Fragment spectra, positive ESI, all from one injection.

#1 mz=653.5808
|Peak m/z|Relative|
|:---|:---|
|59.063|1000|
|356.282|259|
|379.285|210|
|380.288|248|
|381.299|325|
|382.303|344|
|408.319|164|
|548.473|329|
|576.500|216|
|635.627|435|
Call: Composition C39H77N2O5+; not identified further. This ion alone may not settle the call. Elutes at 484 s.

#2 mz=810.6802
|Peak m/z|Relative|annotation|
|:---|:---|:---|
|262.253|194|C18H32N+|
|264.268|66|C18H34N+|
|280.263|43|C18H34NO+|
|600.605|44||
|612.606|249||
|614.623|49|C42H80NO+|
|630.615|659|C46H78+•|
|648.628|110|C42H82NO3+|
|792.665|1000||
|810.674|256|C48H92NO8+ (precursor)|
Call: Composition C48H92NO8+; not identified further. Class: Sphingolipids. Estimated probability 1.00. Elutes at 485 s.

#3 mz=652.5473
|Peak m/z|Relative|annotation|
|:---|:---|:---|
|339.290|45|C21H39O3+|
|353.265|44||
|355.283|253|C21H39O4+|
|379.283|279|C23H39O4+|
|381.301|151|C23H41O4+|
|407.317|172|C25H43O4+|
|547.472|182|C35H63O4+|
|575.504|172|C37H67O4+ (C2H7NO2 lost)|
|634.637|179||
|652.549|1000|C39H74NO6+ (precursor)|
Call: Best ion formula, uncertain: C39H74NO6+. Elutes at 486 s.

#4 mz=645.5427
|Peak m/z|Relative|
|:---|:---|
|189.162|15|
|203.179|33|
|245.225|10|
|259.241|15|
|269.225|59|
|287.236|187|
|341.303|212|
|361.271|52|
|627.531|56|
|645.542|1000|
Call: Best ion formula, uncertain: C41H73O5+. This ion alone may not settle the call. Elutes at 489 s.

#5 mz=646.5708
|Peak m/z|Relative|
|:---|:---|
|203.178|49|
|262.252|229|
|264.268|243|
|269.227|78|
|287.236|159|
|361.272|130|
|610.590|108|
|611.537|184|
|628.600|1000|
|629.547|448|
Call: Losses from the precursor: NH3 to 629.547, H2O + NH3 to 611.537. Elutes at 491 s.

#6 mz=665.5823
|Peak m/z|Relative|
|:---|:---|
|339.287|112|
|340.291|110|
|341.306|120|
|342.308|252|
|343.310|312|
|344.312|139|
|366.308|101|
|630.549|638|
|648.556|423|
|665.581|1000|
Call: Losses from the precursor: NH3 to 648.556, H2O + NH3 to 630.549. Elutes at 492 s.

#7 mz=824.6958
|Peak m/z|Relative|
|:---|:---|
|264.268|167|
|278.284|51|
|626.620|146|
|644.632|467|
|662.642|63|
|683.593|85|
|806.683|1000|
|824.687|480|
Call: Composition C49H94NO8+; not identified further. Elutes at 492 s.

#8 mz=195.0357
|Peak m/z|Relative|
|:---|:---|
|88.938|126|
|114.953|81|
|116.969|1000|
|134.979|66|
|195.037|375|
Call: Reads as inorganic or metal-containing ion. Estimated probability 0.80. Elutes at 496 s.

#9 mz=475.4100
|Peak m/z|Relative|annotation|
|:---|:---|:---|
|107.050|204|C7H7O+|
|149.059|737|C9H9O2+|
|167.069|264||
|195.033|83||
|205.112|56||
|415.318|80||
|419.351|1000|C27H47O3+ (C4H8 lost)|
|475.407|258||
Call: Tentatively octadecyl 3-(3-tert-butyl-4-hydroxyphenyl)propanoate, CCCCCCCCCCCCCCCCCCOC(=O)CCc1ccc(O)c(C(C)(C)C)c1 or a related isomer (C31H54O3, [M+H]+). Estimated probability 0.57. Elutes at 497 s.
Chance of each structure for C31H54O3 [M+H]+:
  octadecyl 3-(3-tert-butyl-4-hydroxyphenyl)propanoate, CCCCCCCCCCCCCCCCCCOC(=O)CCc1ccc(O)c(C(C)(C)C)c1, p=0.57
  tetradecyl 3-(3,5-ditert-butyl-4-hydroxyphenyl)propanoate, CCCCCCCCCCCCCCOC(=O)CCc1cc(C(C)(C)C)c(O)c(C(C)(C)C)c1, p=0.06
  octadecan-2-yl 3-(3-tert-butyl-4-hydroxyphenyl)propanoate, CCCCCCCCCCCCCCCCC(C)OC(=O)CCc1ccc(O)c(C(C)(C)C)c1, p=0.04
  octadecyl 3-(2-tert-butyl-4-hydroxyphenyl)propanoate, CCCCCCCCCCCCCCCCCCOC(=O)CCc1ccc(O)cc1C(C)(C)C, p=0.04
  other, p=0.29

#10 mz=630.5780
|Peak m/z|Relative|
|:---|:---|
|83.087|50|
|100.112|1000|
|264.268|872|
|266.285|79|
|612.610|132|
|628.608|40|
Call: By mass alone: 100.112 C6H14N+. Tentative formulas, best first: C41H76NO3+ 0.28. Elutes at 497 s.

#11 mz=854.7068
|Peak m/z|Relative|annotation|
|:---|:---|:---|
|264.268|68|C18H34N+|
|292.300|33||
|644.633|55|C43H82NO2+|
|656.631|324||
|658.645|36||
|674.642|385|C44H84NO3+|
|692.654|60|C44H86NO4+|
|836.695|1000|C50H94NO8+ (H2O lost)|
|854.694|531||
Call: Tentatively the lipid HexCer 44:2;O3 (C50H95NO9, [M+H]+). Estimated probability 0.51. Elutes at 498 s.

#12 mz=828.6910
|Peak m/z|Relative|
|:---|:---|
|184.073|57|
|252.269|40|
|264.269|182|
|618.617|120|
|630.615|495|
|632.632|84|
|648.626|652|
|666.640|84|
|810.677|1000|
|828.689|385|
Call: Best ion formula, uncertain: C48H94NO9+. This scan alone may not settle the call. Elutes at 499 s.

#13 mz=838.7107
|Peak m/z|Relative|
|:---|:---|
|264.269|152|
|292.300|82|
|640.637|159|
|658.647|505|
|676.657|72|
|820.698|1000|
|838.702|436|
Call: Composition C50H96NO8+; not identified further. Elutes at 503 s.

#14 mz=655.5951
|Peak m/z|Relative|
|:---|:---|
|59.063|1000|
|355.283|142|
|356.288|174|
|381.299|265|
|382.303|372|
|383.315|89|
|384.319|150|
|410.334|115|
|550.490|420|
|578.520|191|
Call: Composition C42H80NaO3+; not identified further. This ion alone may not settle the call. Elutes at 507 s.

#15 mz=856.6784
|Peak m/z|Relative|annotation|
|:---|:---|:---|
|184.073|144|C5H15NO4P+|
|658.647|12|C44H84NO2+|
|659.653|7||
|676.658|139|C44H86NO3+|
|694.668|232||
|821.705|26||
|838.697|19||
|839.717|20||
|856.677|1000|C49H95NO8P+ (precursor)|
Call: Best ion formula, uncertain: C49H95NO8P+. Estimated probability 0.73. Elutes at 508 s.

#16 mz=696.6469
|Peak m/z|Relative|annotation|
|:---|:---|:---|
|83.086|19|C6H11+|
|100.113|394|C6H14N+|
|581.536|22||
|636.489|21||
|636.514|12||
|678.664|55||
|696.647|1000|C43H86NO5+ (precursor)|
Call: Composition C43H86NO5+; not identified further. This scan alone may not settle the call. Estimated probability 0.90. Elutes at 513 s.
Chance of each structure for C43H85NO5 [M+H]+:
  CC(C)CCC(COC(=O)CCCCCCCC(CCCCCCCC(=O)OCC(CCC(C)C)C(C)C)OCCCCN(C)C)C(C)C, p=0.12
  other, p=0.88

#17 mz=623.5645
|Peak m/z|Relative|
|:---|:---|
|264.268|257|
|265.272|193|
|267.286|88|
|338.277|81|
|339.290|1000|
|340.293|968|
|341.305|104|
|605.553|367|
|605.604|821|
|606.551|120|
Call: Best ion formula, uncertain: C39H75O5+. Elutes at 515 s.

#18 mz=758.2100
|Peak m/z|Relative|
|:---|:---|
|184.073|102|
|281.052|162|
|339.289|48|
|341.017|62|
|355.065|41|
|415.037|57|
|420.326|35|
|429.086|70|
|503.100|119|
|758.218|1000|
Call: Reads as siloxane background ion. Estimated probability 0.95. Elutes at 520 s.

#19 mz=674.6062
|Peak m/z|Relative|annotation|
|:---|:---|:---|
|268.299|53|C18H38N+|
|389.305|1000|C25H41O3+|
|657.580|114|C43H77O4+ (NH3 lost)|
|674.609|208|C43H80NO4+ (precursor)|
Call: Ion C43H80NO4+, likely [M+NH4]+ of C43H76O4; structure open. Estimated probability 0.98. Elutes at 530 s.

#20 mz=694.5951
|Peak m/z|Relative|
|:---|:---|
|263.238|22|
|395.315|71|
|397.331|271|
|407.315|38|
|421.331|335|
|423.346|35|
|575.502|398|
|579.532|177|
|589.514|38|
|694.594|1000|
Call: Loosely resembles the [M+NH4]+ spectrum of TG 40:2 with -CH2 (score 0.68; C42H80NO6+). Elutes at 530 s.

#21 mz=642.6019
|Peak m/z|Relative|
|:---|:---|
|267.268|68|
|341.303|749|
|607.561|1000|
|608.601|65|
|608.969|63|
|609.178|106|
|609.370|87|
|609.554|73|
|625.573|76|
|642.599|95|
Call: Composition C39H80NO5+; not identified further. This ion alone may not settle the call. Elutes at 532 s.

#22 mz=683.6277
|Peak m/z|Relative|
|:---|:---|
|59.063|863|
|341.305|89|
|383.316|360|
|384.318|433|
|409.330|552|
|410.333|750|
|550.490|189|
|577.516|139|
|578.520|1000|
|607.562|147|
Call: Best ion formula, uncertain: C41H83N2O5+. This ion alone may not settle the call. Some main peaks are unassigned, so the spectrum may be mixed. Elutes at 532 s.

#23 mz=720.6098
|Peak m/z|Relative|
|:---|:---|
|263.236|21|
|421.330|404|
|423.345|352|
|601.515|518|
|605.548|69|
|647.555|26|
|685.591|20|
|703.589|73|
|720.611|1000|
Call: Losses from the precursor: NH3 to 703.589. Tentative formulas, best first: C42H83NNaO6+ 0.09. Elutes at 533 s.

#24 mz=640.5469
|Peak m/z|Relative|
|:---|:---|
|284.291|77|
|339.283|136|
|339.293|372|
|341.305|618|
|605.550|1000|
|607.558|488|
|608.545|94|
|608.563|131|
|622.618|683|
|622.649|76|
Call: Reads as inorganic or metal-containing ion. Estimated probability 0.80. Elutes at 535 s.

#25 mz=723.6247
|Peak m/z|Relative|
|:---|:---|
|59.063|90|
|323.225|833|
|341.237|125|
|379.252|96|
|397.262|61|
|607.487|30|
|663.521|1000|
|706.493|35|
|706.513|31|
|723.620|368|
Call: Best ion formula, uncertain: C43H83N2O6+. This ion alone may not settle the call. Elutes at 536 s.

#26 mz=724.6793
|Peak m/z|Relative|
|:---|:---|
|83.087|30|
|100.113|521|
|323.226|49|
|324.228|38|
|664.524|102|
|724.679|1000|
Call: By mass alone: 100.113 C6H14N+, 83.087 C6H11+. Tentative formulas, best first: C45H90NO5+ 0.54. Elutes at 536 s.

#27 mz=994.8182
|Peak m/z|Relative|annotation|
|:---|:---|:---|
|307.296|54||
|308.295|651|C20H38NO+|
|310.309|174||
|587.538|86|C39H71O3+|
|589.553|360||
|895.709|146|C52H98NO8P+•|
|911.492|67||
|934.648|88||
|950.655|64||
|994.818|1000|C59H113NO8P+ (precursor)|
Call: Best ion formula, uncertain: C59H113NO8P+. This ion alone may not settle the call. Estimated probability 0.74. Elutes at 538 s.

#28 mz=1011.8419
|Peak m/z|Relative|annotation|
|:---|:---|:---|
|308.294|700|C20H38NO+|
|310.309|169|C20H40NO+|
|587.537|108||
|589.554|408||
|726.541|158|C41H77NO7P+|
|817.649|116||
|817.709|141||
|951.613|53||
|994.814|1000||
|1011.838|144|C59H116N2O8P+ (precursor)|
Call: Ion C59H116N2O8P+, likely [M+NH4]+ of C59H112NO8P; structure open. Estimated probability 0.75. Elutes at 539 s.
Chance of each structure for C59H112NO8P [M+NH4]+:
  CCCCCC=CCC=CCCCCCCCC(=O)OC(COCCCCCCCCCCCCCCCCCC)COP(=O)(O)OCCNC(=O)CCCCCCCC=CCCCCCCCC, p=0.27
  other, p=0.73

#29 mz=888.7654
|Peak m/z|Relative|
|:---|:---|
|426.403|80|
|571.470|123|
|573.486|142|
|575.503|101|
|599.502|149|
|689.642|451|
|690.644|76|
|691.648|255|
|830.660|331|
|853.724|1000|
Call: Composition C55H102NO7+; not identified further. Elutes at 542 s.

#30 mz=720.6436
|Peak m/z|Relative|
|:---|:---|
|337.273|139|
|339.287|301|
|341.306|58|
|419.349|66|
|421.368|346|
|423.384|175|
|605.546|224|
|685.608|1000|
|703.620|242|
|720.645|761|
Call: Losses from the precursor: NH3 to 703.620, H2O + NH3 to 685.608. Elutes at 545 s.

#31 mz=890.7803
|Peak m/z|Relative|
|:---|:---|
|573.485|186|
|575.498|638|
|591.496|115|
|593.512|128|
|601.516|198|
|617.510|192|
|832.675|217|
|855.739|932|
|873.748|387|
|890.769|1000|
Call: Composition C55H104NO7+; not identified further. This scan alone may not settle the call. Elutes at 546 s.

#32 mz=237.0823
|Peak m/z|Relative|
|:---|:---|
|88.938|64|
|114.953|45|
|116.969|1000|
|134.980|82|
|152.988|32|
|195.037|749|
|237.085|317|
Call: Probably not a sample metabolite as such: calcium adduct ion, CaC8H21O3S+. Estimated probability 0.93. Elutes at 547 s.

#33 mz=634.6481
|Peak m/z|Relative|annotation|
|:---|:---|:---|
|266.284|207|C18H36N+|
|284.295|43|C18H38NO+|
|368.388|86|C24H50NO+|
|616.634|282||
|634.647|1000|C42H84NO2+ (precursor)|
Call: Composition C42H84NO2+; not identified further. Estimated probability 1.00. Elutes at 548 s.

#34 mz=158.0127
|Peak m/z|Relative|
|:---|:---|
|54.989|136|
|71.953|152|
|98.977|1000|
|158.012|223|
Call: Reads as inorganic or metal-containing ion. Estimated probability 0.80. Elutes at 563 s.

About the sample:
Species: Mus musculus
Time: 36 weeks of age
Treatment: high-fat diet (54% kcal lard)
Genotype: wild type
Material: sciatic nerve
Method: QTOF positive mode
Strain: BL6 (C57BL/6J)
Dataset: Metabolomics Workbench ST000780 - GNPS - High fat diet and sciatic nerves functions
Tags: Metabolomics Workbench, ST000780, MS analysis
